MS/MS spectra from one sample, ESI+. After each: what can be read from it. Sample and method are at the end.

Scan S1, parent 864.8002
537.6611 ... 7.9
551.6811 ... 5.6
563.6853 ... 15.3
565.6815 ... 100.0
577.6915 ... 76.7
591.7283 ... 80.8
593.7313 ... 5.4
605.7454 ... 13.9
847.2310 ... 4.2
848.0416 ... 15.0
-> Tentative composition C54H106NO6+. This scan alone may not settle the call. RT = 71.7 min

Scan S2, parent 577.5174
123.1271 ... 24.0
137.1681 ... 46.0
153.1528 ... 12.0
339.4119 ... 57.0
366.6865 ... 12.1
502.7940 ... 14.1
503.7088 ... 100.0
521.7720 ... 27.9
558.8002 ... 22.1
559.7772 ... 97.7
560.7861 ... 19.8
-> The ion is C37H69O4+. This scan alone may not settle the call. RT = 71.6 min

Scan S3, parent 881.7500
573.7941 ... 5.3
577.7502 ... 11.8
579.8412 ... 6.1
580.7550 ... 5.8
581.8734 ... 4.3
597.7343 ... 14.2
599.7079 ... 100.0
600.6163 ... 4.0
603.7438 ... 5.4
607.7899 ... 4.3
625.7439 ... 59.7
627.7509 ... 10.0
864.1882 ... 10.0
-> The ion is C55H102NaO6+. This scan alone may not settle the call. RT = 71.6 min

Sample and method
Species: Homo sapiens
Instrument: LTQ Orbitrap Velos
Sample: method: lipidomics LC-MS/MS positive mode, HSS T3 column, LTQ Orbitrap Velos; time: 24 h; material: primary human airway epithelial cells; treatment: mock infection
Project: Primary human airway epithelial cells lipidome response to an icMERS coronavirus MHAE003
